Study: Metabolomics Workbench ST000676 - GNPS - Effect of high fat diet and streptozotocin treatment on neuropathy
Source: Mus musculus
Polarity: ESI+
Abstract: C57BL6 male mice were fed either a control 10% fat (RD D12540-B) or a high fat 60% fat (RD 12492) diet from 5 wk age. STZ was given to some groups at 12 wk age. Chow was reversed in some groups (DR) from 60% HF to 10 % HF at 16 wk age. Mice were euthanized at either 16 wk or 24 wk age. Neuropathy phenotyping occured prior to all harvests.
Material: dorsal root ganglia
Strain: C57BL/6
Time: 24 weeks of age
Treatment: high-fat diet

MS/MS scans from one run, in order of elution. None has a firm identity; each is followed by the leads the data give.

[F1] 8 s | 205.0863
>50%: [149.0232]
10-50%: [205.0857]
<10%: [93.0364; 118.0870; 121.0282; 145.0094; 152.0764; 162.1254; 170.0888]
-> [M+H-H2O]+ of C12H14O4; best candidate, uncertain: Monobutyl phthalate, CCCCOC(=O)c1ccccc1C(=O)O. This scan alone may not settle the call.
Possible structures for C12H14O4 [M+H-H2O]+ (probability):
Monobutyl phthalate, CCCCOC(=O)c1ccccc1C(=O)O, p=0.52
something else, p=0.48
Annotated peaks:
121.0282 C7H5O2+ loss of C5H8O
149.0232 C8H5O3+ loss of C4H8
205.0857 C12H13O3+ precursor

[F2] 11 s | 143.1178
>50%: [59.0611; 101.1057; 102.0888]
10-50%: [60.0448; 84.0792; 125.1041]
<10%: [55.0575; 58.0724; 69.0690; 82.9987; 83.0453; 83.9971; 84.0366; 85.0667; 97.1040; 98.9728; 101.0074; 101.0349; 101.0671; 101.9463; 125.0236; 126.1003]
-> Fragments with one fitting formula: 60.0448 C2H6NO+, 59.0611 C2H7N2+.

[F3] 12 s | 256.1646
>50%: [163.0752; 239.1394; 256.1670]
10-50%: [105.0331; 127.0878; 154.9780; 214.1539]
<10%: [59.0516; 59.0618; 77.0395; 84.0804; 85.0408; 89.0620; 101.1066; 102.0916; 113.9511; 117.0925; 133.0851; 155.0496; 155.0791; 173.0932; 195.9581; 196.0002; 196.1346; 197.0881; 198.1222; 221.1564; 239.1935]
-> Neutral losses: C2H2O to 214.1539. Fragments with one fitting formula: 84.0804 C5H10N+.

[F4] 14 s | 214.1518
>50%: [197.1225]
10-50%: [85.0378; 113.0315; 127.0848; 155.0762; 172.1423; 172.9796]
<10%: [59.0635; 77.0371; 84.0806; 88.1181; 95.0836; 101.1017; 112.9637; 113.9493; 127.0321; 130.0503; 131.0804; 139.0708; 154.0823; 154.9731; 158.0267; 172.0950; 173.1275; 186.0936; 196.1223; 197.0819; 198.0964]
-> Neutral losses: C2H2O to 172.1423.

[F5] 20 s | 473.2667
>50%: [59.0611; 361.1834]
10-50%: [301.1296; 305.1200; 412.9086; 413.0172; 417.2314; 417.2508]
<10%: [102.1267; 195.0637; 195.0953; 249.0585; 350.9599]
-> Fragments with one fitting formula: 102.1267 C6H16N+, 59.0611 C2H7N2+.

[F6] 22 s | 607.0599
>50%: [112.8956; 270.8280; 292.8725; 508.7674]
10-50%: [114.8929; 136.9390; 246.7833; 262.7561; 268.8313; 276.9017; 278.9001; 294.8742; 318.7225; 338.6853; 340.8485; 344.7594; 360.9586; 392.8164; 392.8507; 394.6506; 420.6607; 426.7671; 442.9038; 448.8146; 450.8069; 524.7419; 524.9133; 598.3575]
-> Likely inorganic or metal-containing ion.

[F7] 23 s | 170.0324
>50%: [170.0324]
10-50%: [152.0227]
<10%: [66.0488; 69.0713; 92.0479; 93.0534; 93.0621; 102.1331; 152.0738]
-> [M+K]+ of C4H9N3O2, probably Creatine, CN(CC(=O)O)C(=N)N. This ion alone may not settle the call.
Annotated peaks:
152.0227 C4H7KN3O+ loss of H2O
170.0324 C4H9KN3O2+ precursor

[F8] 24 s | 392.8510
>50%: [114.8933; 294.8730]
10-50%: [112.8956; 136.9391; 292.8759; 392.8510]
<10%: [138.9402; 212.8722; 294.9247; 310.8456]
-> Likely inorganic or metal-containing ion.

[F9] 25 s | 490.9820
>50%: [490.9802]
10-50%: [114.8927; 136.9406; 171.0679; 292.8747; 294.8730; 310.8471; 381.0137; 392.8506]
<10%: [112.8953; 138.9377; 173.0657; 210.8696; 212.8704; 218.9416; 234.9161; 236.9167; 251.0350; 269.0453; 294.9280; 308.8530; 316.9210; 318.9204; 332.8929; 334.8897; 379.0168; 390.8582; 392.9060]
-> Likely inorganic or metal-containing ion.

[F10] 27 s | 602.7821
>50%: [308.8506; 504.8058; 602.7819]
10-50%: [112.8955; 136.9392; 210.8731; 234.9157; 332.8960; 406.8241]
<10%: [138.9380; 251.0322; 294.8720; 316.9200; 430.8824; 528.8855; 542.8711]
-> Likely inorganic or metal-containing ion.

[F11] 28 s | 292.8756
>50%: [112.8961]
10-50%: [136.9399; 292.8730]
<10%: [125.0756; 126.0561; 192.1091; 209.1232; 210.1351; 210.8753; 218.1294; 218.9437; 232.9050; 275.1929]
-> Reads as salt cluster ion (C2H6O6ClPNaK2+).

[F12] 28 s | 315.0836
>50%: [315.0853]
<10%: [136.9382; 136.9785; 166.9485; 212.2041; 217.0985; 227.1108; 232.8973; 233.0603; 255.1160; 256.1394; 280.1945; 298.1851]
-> Best ion formula, uncertain: C12H20KO7+. This ion alone may not settle the call.

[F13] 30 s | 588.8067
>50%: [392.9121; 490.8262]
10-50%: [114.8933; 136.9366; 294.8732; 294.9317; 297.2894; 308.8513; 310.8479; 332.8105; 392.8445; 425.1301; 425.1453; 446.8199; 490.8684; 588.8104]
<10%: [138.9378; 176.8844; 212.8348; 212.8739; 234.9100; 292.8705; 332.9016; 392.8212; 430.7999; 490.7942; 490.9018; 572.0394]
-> Likely inorganic or metal-containing ion.

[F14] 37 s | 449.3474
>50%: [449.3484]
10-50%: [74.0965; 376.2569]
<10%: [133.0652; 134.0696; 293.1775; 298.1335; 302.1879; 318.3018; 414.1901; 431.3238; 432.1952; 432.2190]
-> Fragments with one fitting formula: 74.0965 C4H12N+. Candidate ion formulas, none certain: C25H45N4O3+ (score 0.16, explains 57%).

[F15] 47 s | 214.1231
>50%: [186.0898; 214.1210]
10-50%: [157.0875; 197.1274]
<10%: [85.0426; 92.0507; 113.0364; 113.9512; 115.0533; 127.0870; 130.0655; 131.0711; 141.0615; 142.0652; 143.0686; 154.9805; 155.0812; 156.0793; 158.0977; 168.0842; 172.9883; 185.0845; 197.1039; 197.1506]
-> Best ion formula, uncertain: C14H16NO+. This spectrum alone may not be enough to confirm it.

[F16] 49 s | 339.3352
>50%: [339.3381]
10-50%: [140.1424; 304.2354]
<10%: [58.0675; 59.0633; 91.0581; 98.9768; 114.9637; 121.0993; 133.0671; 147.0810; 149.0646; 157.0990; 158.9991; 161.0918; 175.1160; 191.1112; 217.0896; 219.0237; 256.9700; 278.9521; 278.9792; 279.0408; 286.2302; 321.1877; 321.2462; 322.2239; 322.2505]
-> Fragments with one fitting formula: 140.1424 C9H18N+.

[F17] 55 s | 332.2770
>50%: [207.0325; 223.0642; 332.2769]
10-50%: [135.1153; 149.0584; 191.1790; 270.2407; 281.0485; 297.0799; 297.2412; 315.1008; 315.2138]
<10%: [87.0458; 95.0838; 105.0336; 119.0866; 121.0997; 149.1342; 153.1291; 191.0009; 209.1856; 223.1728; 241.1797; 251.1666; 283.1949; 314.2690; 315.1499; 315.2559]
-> Best ion formula, uncertain: C18H38NO4+. This scan alone may not settle the call.

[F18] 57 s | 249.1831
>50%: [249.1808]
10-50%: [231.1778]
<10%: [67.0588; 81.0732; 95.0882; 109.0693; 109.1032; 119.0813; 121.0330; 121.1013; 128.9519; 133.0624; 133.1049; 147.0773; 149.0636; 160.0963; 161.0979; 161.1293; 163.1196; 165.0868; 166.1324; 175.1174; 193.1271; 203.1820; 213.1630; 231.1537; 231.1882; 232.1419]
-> Neutral losses: 2 H2O to 213.1630. Fragments with one fitting formula: 121.1013 C9H13+.

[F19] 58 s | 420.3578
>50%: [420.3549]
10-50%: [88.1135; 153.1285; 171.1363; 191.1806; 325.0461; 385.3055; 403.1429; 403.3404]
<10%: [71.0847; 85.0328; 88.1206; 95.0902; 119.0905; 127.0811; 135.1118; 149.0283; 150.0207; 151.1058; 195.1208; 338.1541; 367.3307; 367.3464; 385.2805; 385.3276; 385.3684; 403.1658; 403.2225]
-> Fragments with one fitting formula: 135.1118 C5H15N2O2+, 71.0847 C5H11+.
